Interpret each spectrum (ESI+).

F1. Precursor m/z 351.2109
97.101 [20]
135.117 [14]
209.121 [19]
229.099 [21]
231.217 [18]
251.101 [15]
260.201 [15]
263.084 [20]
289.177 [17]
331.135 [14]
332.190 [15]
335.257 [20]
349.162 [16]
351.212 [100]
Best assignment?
Low-mass fragments fit 97.101 C7H13+. Formula: undetermined. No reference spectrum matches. tR 292 s.

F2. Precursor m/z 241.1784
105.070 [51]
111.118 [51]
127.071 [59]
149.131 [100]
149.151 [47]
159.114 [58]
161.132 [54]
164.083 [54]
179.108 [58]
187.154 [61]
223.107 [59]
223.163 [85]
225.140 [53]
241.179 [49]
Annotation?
Ion formula probably C14H25O3+. tR 306 s.

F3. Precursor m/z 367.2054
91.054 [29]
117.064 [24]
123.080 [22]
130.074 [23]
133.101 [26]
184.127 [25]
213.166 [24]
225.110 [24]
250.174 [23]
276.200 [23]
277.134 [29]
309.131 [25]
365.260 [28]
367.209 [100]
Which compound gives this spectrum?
Low-mass fragments fit 117.064 C4H9N2O2+. Formula: undetermined. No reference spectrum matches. tR 328 s.

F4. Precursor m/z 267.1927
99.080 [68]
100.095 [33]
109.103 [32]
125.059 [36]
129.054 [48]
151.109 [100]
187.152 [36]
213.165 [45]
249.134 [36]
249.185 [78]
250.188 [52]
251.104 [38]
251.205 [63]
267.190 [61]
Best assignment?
Ion formula probably C16H27O3+. The call may need more than this one scan. tR 330 s.

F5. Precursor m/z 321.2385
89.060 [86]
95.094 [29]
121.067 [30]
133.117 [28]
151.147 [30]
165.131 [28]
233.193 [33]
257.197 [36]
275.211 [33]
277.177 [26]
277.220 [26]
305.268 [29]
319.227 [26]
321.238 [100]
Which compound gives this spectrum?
Ion formula probably C18H34NaO3+. Another ion of the same compound would help confirm this. Some main peaks are unassigned, so the spectrum may be mixed. tR 359 s.

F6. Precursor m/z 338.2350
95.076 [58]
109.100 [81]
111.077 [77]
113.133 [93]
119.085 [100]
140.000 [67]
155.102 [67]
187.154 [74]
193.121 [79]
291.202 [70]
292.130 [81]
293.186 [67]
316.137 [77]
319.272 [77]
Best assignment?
Low-mass fragments fit 113.133 C8H17+. Formula: undetermined. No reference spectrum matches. tR 388 s.

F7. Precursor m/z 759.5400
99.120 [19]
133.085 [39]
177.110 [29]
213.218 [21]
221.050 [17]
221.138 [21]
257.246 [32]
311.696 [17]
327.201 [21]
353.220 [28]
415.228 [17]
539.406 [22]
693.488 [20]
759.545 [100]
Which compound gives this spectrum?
Ion formula probably C38H79O14+. Another ion of the same compound would help confirm this. tR 394 s.
Annotated peaks: m/z 133.085 C6H13O3+; m/z 177.110 C8H17O4+; m/z 221.138 C10H21O5+; m/z 257.246 C16H33O2+; m/z 327.201 C14H31O8+; m/z 353.220 C16H33O8+; m/z 759.545 precursor

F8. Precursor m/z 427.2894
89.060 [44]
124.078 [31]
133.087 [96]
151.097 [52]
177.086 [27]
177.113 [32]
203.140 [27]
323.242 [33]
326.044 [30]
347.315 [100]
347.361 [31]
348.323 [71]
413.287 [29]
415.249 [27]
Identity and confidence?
Low-mass fragments fit 89.060 C4H9O2+. Commonly read as 89.060 (polyethylene glycol unit), though other structures fit. Formula: undetermined. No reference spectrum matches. tR 432 s.

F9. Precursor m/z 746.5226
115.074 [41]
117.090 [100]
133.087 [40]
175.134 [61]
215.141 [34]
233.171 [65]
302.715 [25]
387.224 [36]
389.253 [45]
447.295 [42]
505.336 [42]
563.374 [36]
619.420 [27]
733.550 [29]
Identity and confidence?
Formula: undetermined. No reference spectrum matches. tR 508 s.

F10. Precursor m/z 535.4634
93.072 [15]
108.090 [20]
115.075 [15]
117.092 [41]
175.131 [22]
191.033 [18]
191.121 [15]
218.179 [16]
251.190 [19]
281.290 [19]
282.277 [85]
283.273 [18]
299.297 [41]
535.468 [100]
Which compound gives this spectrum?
Low-mass fragments fit 93.072 C7H9+. Formula: undetermined. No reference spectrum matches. tR 528 s.

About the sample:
Organism or sample type: Homo sapiens
MS platform: maXis
Clinical group: healthy
Time: Week 3
Material: skin swab, upper back
Method: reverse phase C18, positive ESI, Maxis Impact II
Study: Lululemon clothes study
Keywords: clothes, beauty
